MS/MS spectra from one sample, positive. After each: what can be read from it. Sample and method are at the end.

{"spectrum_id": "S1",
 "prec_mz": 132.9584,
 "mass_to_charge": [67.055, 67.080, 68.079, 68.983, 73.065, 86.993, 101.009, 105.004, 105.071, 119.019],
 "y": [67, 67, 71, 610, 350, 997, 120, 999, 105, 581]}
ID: Unassigned. It comes off at 9.3 min. CE 35.

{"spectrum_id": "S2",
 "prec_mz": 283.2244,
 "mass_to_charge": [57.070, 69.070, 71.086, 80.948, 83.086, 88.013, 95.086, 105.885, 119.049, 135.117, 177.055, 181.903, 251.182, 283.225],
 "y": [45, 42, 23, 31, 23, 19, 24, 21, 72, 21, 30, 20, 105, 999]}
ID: Ion formula C15H32NaO3+; adduct and structure open. Another ion of the same compound would help confirm this. It comes off at 9.3 min. CE 35.

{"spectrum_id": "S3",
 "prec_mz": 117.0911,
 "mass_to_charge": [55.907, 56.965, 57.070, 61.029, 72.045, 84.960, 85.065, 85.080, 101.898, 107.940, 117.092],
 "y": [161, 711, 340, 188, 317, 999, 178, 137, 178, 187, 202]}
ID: Tentative composition C6H13O2+. This scan alone may not settle the call. Much of the strong signal is not assigned to this ion. The spectrum may be mixed. It comes off at 9.3 min. CE 35.

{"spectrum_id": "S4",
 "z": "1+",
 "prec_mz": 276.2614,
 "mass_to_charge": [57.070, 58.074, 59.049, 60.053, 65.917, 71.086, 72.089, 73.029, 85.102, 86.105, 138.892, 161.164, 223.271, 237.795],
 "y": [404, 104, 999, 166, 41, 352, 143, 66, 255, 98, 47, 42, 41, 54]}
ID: Ion C16H35O3+, likely [M+H]+ of C16H34O3; structure open. The selected precursor is its M+1 isotope peak. It comes off at 9.3 min. CE 35.

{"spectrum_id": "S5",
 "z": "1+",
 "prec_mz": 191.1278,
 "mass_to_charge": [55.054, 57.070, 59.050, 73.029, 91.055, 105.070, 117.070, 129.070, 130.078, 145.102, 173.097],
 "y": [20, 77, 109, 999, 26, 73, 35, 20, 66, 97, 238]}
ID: Ion C9H19O4+, likely [M+H]+ of C9H18O4; structure open. The spectrum may be mixed. It comes off at 9.3 min. CE 35.
Fragment ions: m/z 105.070 C8H9+ loss of CH10O4; m/z 73.029 C3H5O2+; m/z 59.050 C3H7O+; m/z 57.070 C4H9+
Chance of each structure for C9H18O4 [M+H]+: 2-(2-butoxyethoxy)ethyl formate, CCCCOCCOCCOC=O 0.25; other 0.75

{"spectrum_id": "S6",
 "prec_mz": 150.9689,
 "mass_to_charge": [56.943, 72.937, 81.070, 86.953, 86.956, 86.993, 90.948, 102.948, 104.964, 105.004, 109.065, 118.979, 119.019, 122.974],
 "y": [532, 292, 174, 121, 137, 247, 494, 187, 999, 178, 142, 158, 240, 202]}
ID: Probably not a sample metabolite as such: iron adduct ion, FeC2H7O4+. It comes off at 9.2 min. CE 35.

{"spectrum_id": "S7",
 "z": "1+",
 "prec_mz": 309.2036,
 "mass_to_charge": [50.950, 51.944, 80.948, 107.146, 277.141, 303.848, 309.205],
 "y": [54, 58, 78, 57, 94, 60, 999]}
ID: Tentative composition C16H30NaO4+. This scan alone may not settle the call. It comes off at 9.3 min. CE 35.

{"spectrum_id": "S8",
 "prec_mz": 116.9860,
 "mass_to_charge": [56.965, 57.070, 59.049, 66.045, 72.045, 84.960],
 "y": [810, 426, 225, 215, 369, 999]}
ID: Reads as inorganic or metal-containing ion. This scan alone may not settle the call. It comes off at 9.3 min. CE 35.

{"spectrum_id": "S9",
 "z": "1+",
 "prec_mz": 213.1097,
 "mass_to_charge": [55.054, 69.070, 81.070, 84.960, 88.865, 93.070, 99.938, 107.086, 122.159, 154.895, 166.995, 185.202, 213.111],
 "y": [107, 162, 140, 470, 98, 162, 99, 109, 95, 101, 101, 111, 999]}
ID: Ion formula C9H18NaO4+; adduct and structure open. Another ion of the same compound would help confirm this. It comes off at 9.3 min. CE 35.

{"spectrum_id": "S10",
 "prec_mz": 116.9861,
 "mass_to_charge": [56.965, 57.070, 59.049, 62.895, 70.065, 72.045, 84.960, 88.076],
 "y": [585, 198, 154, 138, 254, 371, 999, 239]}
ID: Reads as inorganic or metal-containing ion. This scan alone may not settle the call. It comes off at 9.4 min. CE 35.

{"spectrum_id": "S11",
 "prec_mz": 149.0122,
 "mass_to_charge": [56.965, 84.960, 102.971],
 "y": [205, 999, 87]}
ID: Probably not a sample metabolite as such: calcium adduct ion, CaC3H9O4+. It comes off at 9.3 min. CE 35.

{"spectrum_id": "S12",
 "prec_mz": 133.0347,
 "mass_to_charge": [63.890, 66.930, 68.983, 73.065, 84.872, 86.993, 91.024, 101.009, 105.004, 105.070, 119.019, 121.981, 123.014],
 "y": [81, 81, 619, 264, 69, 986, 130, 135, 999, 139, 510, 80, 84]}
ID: Probably not a sample metabolite as such: magnesium adduct ion, MgC3H9O4+. The spectrum may be mixed. It comes off at 9.2 min. CE 35.

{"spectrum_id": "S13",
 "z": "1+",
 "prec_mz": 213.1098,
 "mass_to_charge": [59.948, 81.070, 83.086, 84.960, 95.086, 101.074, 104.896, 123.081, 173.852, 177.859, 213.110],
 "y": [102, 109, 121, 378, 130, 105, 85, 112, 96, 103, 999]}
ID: Ion formula C9H18NaO4+; adduct and structure open. Another ion of the same compound would help confirm this. It comes off at 9.2 min. CE 35.

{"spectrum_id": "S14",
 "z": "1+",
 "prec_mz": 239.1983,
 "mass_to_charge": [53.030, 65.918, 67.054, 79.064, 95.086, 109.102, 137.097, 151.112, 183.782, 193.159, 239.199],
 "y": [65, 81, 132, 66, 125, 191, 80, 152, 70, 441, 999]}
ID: No confident match or formula. It comes off at 9.4 min. CE 35.

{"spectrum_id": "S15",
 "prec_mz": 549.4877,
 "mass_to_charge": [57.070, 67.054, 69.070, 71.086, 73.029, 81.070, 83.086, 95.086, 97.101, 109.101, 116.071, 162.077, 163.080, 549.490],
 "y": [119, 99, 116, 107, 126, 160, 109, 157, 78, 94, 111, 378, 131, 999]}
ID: Ion formula C35H65O4+; adduct and structure open. Class: Glycerolipids. This scan alone may not settle the call. It comes off at 9.3 min. CE 35.
Fragment ions: m/z 549.490 C35H65O4+ precursor; m/z 109.101 C8H13+; m/z 97.101 C7H13+; m/z 95.086 C7H11+; m/z 83.086 C6H11+; m/z 81.070 C6H9+; m/z 73.029 C3H5O2+; m/z 71.086 C5H11+; m/z 69.070 C5H9+; m/z 67.054 C5H7+; m/z 57.070 C4H9+

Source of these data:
Organism: Vibrio cholerae
MS platform: Thermo Fusion Orbitrap
Sample: material: bacterial cells; method: rp pos; strain: N16961 background; factor: mutanat; sample source: Bacterial origin
Dataset: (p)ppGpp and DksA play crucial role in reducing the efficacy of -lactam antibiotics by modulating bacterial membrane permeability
